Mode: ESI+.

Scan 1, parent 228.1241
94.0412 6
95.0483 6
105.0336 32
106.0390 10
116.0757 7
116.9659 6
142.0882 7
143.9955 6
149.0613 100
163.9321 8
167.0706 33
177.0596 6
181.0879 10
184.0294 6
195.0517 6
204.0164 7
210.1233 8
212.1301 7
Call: Composition C11H18NO4+; not identified further. This scan alone may not settle the call. Some main peaks are unassigned, so the spectrum may be mixed. RT = 1.0 min

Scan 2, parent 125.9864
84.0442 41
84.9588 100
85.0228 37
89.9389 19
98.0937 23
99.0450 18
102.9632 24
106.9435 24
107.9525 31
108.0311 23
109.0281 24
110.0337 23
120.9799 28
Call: Likely inorganic or metal-containing ion. This scan alone may not settle the call. RT = 0.7 min

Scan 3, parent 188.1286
84.9594 6
86.0609 9 C4H8NO+ (loss of C5H10O2)
126.0541 4 C6H8NO2+ (loss of C3H10O)
128.0694 6
142.1228 100 C8H16NO+ (loss of CH2O2)
143.1252 5
146.0807 20 C6H12NO3+ (loss of C3H6)
159.9701 6
188.1288 30 precursor
Call: Likely formula C9H17NO3 ([M+H]+, ion C9H18NO3+). Class: Carboxylic acids and derivatives. This scan alone may not settle the call. RT = 0.7 min.
Ranked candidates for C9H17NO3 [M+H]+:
- 0.07 1-butyl-4-hydroxypyrrolidine-2-carboxylic acid, CCCCN1CC(O)CC1C(=O)O
- 0.07 4-methyl-2-(2-oxopropylamino)pentanoic acid, CC(=O)CNC(CC(C)C)C(=O)O
- 0.05 4-hydroxy-1-(2-methylpropyl)pyrrolidine-2-carboxylic acid, CC(C)CN1CC(O)CC1C(=O)O
- 0.81 something else

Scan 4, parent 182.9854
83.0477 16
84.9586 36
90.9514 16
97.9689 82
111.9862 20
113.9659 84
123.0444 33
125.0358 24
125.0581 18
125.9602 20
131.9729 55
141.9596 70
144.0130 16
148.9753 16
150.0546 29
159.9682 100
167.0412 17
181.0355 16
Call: Likely inorganic or metal-containing ion. This scan alone may not settle the call. RT = 0.8 min

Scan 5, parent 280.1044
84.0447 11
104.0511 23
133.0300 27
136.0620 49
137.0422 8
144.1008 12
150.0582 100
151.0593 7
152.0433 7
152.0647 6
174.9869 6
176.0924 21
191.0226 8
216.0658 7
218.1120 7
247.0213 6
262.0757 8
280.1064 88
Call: By mass alone: 136.0620 C5H6N5+, 84.0447 C4H6NO+. Possible markers: 136.0620 (protonated adenine). No formula scored well. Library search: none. RT = 0.9 min

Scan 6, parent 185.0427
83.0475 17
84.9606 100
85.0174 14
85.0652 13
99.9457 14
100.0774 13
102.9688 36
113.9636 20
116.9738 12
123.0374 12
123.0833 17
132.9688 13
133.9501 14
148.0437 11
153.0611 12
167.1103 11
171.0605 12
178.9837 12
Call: Ion formula probably C6H10NaO5+. Possibly formed in the source. Some main peaks are unassigned, so the spectrum may be mixed. RT = 0.9 min

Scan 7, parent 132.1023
75.0435 5 C3H7O2+ (loss of C3H7N)
84.9604 28
85.0624 6
86.0956 100 C5H12N+ (loss of CH2O2)
87.1046 6
90.9021 7
92.8993 5
99.0407 5
121.0330 8
124.0111 9
125.9617 6
132.1006 16 precursor
Call: Likely formula C6H13NO2 ([M+H]+, ion C6H14NO2+). Class: Carboxylic acids and derivatives. This scan alone may not settle the call. RT = 0.9 min.
Ranked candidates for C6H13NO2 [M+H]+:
- 0.43 Leucine, CC(C)CC(N)C(=O)O
- 0.07 Isoleucine, CCC(C)C(N)C(=O)O
- 0.50 something else

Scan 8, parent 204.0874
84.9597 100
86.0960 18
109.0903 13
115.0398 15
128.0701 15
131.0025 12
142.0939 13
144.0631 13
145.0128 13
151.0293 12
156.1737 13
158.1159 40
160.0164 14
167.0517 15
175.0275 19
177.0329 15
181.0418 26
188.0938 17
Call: Composition C8H14NO5+; not identified further. This scan alone may not settle the call. Some main peaks are unassigned, so the spectrum may be mixed. RT = 0.8 min

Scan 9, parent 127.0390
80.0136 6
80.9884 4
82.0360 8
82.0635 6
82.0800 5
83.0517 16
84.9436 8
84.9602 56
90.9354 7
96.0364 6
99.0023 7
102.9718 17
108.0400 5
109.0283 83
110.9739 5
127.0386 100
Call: Composition C6H7O3+; not identified further. This scan alone may not settle the call. RT = 0.9 min

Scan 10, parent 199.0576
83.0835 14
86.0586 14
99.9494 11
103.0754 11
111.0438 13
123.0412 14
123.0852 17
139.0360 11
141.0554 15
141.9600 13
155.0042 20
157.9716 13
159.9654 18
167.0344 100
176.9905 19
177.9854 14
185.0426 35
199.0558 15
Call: Composition C7H12NaO5+; not identified further. This scan alone may not settle the call. Some main peaks are unassigned, so the spectrum may be mixed. RT = 1.0 min

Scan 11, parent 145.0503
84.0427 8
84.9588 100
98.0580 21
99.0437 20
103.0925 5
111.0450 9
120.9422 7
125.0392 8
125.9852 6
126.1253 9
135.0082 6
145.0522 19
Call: Composition C6H9O4+; not identified further. This scan alone may not settle the call. Some main peaks are unassigned, so the spectrum may be mixed. RT = 0.9 min

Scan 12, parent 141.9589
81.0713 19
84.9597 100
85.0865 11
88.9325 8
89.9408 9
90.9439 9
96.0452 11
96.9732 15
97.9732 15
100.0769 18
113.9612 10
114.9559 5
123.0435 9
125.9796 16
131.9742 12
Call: Likely inorganic or metal-containing ion. RT = 0.8 min

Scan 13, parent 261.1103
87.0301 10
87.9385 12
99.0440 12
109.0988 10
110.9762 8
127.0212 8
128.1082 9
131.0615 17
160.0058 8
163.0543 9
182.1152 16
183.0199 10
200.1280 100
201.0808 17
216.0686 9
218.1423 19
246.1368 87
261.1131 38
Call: Ion formula probably C13H18NaO4+. Another ion of the same compound would help confirm this. Some main peaks are unassigned, so the spectrum may be mixed. RT = 0.7 min

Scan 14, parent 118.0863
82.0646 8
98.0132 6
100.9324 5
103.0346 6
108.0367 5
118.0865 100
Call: Composition C5H12NO2+; not identified further. This scan alone may not settle the call. RT = 0.8 min

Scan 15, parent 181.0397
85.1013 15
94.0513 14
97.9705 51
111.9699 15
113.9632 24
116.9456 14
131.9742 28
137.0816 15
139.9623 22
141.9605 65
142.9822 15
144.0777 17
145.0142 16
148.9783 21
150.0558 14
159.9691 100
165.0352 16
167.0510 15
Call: Likely inorganic or metal-containing ion. RT = 0.8 min

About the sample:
Species: Homo sapiens
Acquired on: maXis
Preparation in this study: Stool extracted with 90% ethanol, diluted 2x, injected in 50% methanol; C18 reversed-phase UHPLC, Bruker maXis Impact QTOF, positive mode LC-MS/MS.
Cesarean delivery: No
Extract: 90% ethanol
Treatment: antibiotic use: <6 months
Clinical group: rotavirus vaccine responder
Material: stool
Study: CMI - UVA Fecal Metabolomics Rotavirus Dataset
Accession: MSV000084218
